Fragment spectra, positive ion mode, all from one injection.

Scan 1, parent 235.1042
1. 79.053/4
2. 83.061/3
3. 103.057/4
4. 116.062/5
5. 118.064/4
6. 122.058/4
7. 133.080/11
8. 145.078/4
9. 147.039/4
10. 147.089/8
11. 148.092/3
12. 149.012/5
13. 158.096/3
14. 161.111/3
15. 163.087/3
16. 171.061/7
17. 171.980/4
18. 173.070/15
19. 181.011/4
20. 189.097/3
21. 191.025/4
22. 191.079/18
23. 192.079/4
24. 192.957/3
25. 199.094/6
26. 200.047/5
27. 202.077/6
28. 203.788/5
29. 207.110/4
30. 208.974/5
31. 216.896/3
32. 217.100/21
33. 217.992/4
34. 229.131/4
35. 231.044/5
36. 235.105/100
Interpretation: Neutral losses: CO to 207.110. Small ions: 79.053 C6H7+. RT 171 s.

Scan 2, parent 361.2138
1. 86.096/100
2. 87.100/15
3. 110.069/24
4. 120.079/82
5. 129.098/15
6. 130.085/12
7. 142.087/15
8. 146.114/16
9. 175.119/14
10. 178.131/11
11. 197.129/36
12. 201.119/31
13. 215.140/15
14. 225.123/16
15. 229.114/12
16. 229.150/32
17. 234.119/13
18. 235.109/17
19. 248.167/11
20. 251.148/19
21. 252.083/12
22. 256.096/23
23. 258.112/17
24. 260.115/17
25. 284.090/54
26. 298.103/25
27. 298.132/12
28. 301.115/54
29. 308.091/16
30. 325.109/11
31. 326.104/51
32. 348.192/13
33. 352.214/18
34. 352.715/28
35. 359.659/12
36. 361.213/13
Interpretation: Small ions: 86.096 C5H12N+. RT 174 s.

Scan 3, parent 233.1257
1. 115.052/3
2. 117.057/3
3. 130.064/15 (C9H8N+ indolylmethyl (quinolinium))
4. 132.079/11 (C9H10N+ (*Cc1c[nH]c2ccccc12))
5. 143.070/15
6. 144.079/13 (C10H10N+ (C3H7NO2 lost))
7. 145.032/2
8. 146.058/7 (C9H8NO+ (C4H9NO lost))
9. 159.091/16 (C10H11N2+ tryptophan immonium)
10. 160.086/2
11. 174.089/13 (C11H12NO+ (C2H5NO lost))
12. 175.117/3
13. 184.072/2
14. 186.089/19 (C12H12NO+ (CH5NO lost))
15. 187.092/4
16. 191.077/3
17. 216.100/100 (C13H14NO2+ (NH3 lost))
18. 217.095/11 (C12H13N2O2+ (CH4 lost))
19. 233.126/29 (precursor)
Interpretation: Likely Tryptophan ethyl ester, CCOC(=O)C(N)Cc1c[nH]c2ccccc12 (C13H16N2O2, [M+H]+). Class: Carboxylic acids and derivatives. Estimated probability 0.80. RT 172 s.
Chance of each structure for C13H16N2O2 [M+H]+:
  Tryptophan ethyl ester, CCOC(=O)C(N)Cc1c[nH]c2ccccc12 (0.80)
  other (0.20)

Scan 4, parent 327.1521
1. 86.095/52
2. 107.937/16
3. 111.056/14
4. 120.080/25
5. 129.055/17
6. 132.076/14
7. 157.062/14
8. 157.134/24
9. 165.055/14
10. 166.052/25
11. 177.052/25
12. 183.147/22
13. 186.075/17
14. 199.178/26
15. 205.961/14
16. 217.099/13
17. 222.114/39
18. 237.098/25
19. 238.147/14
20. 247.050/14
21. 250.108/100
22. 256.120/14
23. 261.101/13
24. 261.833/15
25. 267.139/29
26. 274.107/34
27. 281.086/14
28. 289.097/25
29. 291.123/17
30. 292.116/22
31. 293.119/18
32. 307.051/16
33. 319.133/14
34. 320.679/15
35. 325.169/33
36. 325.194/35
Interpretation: The ion is C15H23N2O6+. This scan alone may not settle the call. RT 172 s.

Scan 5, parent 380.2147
1. 84.044/6 (C4H6NO+)
2. 86.095/32 (C5H12N+)
3. 87.042/20
4. 101.070/8 (C4H9N2O+)
5. 103.037/5
6. 116.069/6 (C5H10NO2+)
7. 120.079/53 (C8H10N+)
8. 121.081/6
9. 129.099/9
10. 130.081/7
11. 132.099/5
12. 142.118/7
13. 166.034/5
14. 166.087/6
15. 175.117/7
16. 187.108/5
17. 187.142/100 (C9H19N2O2+)
18. 188.145/10
19. 189.074/9 (C8H13O5+)
20. 199.175/6
21. 215.135/69
22. 216.137/8
23. 221.126/21 (C12H17N2O2+)
24. 233.162/14 (C14H21N2O+)
25. 239.135/5 (C12H19N2O3+)
26. 246.995/5
27. 249.119/13
28. 261.159/18 (C15H21N2O2+)
29. 265.152/16 (C14H21N2O3+)
30. 279.171/7
31. 294.185/7
32. 335.168/6
33. 375.199/5
34. 378.215/8
35. 378.236/9
36. 380.215/27 (precursor)
Interpretation: Tentatively Leu-Phe-Thr, CC(C)CC(N)C(=O)NC(Cc1ccccc1)C(=O)NC(C(=O)O)C(C)O or a related isomer (C19H29N3O5, [M+H]+). Estimated probability 0.51. RT 176 s.

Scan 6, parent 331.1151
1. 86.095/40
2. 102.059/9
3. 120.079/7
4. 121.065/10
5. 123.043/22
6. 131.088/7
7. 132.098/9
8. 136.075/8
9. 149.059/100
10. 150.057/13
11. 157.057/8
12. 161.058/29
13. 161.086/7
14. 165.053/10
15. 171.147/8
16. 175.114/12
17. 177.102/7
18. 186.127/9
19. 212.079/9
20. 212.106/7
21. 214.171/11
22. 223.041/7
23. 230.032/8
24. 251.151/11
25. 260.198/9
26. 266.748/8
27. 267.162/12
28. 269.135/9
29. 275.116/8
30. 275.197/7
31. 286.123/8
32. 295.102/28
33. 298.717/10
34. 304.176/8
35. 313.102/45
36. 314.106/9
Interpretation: Small ions: 136.075 C8H10NO+, 86.095 C5H12N+. RT 176 s.

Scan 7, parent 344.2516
1. 86.095/45 (C5H12N+)
2. 87.099/4
3. 120.082/13
4. 129.098/8
5. 130.086/7 (C6H12NO2+)
6. 132.100/5 (C6H14NO2+)
7. 141.097/7
8. 156.073/5
9. 156.106/5
10. 157.131/5 (C8H17N2O+)
11. 159.089/4
12. 167.084/5 (C13H11+)
13. 171.150/6
14. 173.128/5
15. 185.129/6
16. 185.164/47 (C10H21N2O+)
17. 186.166/7
18. 199.178/16 (C11H23N2O+)
19. 201.123/5 (C9H17N2O3+)
20. 213.157/100 (C11H21N2O2+)
21. 214.159/13
22. 223.971/5
23. 225.103/4
24. 227.170/23
25. 229.153/9 (C11H21N2O3+)
26. 231.165/9
27. 245.184/21 (C12H25N2O3+ (C5H9NO lost))
28. 246.192/5
29. 283.070/4
30. 293.131/4
31. 311.115/4
32. 337.199/5
33. 342.158/7
34. 342.199/15
35. 342.230/14
36. 344.251/34 (precursor)
Interpretation: Tentatively Ile-Val-Leu, CCC(C)C(N)C(=O)NC(C(=O)NC(CC(C)C)C(=O)O)C(C)C or a related isomer (C17H33N3O4, [M+H]+). Class: Polypeptides. Estimated probability 0.50. RT 174 s.

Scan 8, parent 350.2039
1. 86.096/100 (C5H12N+)
2. 90.055/13 (C3H8NO2+)
3. 111.079/13 (C7H11O+)
4. 115.085/17 (C5H11N2O+)
5. 120.080/48 (C8H10N+)
6. 132.076/14 (C4H10N3O2+)
7. 137.046/12 (C7H7NO2+•)
8. 140.001/13
9. 147.112/19 (C6H15N2O2+)
10. 157.132/63 (C8H17N2O+)
11. 166.072/23 (C8H10N2O2+•)
12. 171.108/14
13. 173.110/13
14. 181.107/14
15. 185.128/64 (C9H17N2O2+)
16. 201.126/31 (C14H17O+)
17. 203.118/27
18. 209.140/15 (C12H19NO2+•)
19. 215.139/16 (C13H17N3+•)
20. 230.140/13 (C14H18N2O+•)
21. 236.101/20 (C11H14N3O3+)
22. 237.118/18
23. 239.070/16
24. 257.160/18
25. 259.099/13
26. 259.185/15
27. 269.044/17
28. 284.018/19
29. 285.080/13
30. 288.167/15 (C16H22N3O2+ (C2H6O2 lost))
31. 293.117/17
32. 326.192/28
33. 329.715/15
34. 332.176/16
35. 347.877/15
36. 348.128/26
Interpretation: Tentatively Phe-Ala-Leu, CC(C)CC(NC(=O)C(C)NC(=O)C(N)Cc1ccccc1)C(=O)O or a related isomer (C18H27N3O4, [M+H]+). This scan alone may not settle the call. Estimated probability 0.52. RT 174 s.
Chance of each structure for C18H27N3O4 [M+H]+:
  Ala-Phe-Leu, CC(C)CC(NC(=O)C(Cc1ccccc1)NC(=O)C(C)N)C(=O)O (0.30)
  Phe-Ala-Leu, CC(C)CC(NC(=O)C(C)NC(=O)C(N)Cc1ccccc1)C(=O)O (0.07)
  Phe-Ala-Ile, CCC(C)C(NC(=O)C(C)NC(=O)C(N)Cc1ccccc1)C(=O)O (0.05)
  Ala-Phe-Ile, CCC(C)C(NC(=O)C(Cc1ccccc1)NC(=O)C(C)N)C(=O)O (0.03)
  other (0.55)

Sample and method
Organism or sample type: Mus musculus
Acquired on: maXis
Sample: time: 11 months; antibiotics: none; extract: ethanol-water (9:1); genotype: wild type; treatment: normal chow diet; strain: C57Bl/6; material: feces; method: reverse phase C18, ESI positive, maXis Impact HD; health: NASH,lean, adenomas
Data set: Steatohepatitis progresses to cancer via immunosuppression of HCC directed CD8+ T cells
